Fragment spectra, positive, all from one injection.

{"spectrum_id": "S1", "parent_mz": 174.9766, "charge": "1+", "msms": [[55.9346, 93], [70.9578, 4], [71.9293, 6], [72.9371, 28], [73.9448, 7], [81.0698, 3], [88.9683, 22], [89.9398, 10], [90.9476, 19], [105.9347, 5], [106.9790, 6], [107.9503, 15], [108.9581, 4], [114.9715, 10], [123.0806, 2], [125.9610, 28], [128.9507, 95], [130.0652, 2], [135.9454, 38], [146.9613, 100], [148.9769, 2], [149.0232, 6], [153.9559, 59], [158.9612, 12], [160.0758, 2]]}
Reads as inorganic or metal-containing ion. Estimated probability 0.80. It comes off at 2.8 min.

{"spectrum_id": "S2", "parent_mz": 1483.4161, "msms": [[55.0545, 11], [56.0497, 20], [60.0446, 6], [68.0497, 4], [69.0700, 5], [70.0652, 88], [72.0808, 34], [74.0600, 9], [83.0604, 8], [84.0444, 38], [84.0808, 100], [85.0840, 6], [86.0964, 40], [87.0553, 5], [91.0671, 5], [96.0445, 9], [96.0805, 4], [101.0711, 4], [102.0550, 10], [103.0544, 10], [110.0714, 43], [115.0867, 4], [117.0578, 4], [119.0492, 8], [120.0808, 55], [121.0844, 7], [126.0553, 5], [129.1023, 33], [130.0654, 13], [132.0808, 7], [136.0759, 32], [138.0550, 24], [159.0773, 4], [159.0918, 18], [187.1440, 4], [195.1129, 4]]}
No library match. No formula scored well. By mass alone: 159.0918 C10H11N2+, 138.0550 C7H8NO2+, 136.0759 C8H10NO+, 132.0808 C9H10N+, 130.0654 C9H8N+, 129.1023 C6H13N2O+, 120.0808 C8H10N+, 110.0714 C5H8N3+, 103.0544 C8H7+, 102.0550 C4H8NO2+, 96.0445 C5H6NO+, 86.0964 C5H12N+, 84.0808 C5H10N+, 84.0444 C4H6NO+, 83.0604 C4H7N2+, 74.0600 C3H8NO+, 72.0808 C4H10N+, 70.0652 C4H8N+, 69.0700 C5H9+, 60.0446 C2H6NO+, 56.0497 C3H6N+, 55.0545 C4H7+. It comes off at 4.7 min.

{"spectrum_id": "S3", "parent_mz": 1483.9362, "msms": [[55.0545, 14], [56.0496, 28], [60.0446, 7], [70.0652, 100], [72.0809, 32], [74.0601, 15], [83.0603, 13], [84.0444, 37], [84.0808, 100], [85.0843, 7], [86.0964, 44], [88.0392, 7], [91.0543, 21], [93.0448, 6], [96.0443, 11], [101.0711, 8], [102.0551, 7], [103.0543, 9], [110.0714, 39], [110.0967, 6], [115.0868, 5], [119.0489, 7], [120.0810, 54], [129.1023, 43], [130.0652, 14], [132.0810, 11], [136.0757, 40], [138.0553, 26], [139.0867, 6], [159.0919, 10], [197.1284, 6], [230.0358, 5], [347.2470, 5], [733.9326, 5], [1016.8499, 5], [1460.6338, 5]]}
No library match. No formula scored well. By mass alone: 159.0919 C10H11N2+, 139.0867 C7H11N2O+, 138.0553 C7H8NO2+, 136.0757 C8H10NO+, 132.0810 C9H10N+, 130.0652 C9H8N+, 129.1023 C6H13N2O+, 120.0810 C8H10N+, 110.0967 C7H12N+, 110.0714 C5H8N3+, 103.0543 C8H7+, 102.0551 C4H8NO2+, 101.0711 C4H9N2O+, 96.0443 C5H6NO+, 93.0448 C5H5N2+, 91.0543 C7H7+, 88.0392 C3H6NO2+, 86.0964 C5H12N+, 84.0808 C5H10N+, 84.0444 C4H6NO+, 83.0603 C4H7N2+, 74.0601 C3H8NO+, 72.0809 C4H10N+, 70.0652 C4H8N+, 60.0446 C2H6NO+, 56.0496 C3H6N+, 55.0545 C4H7+. It comes off at 4.7 min.

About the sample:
Organism: Mus musculus
Instrument: Q Exactive
Extract: 70% methanol
Material: blood serum
Title: BAAT knockout mouse metabolome
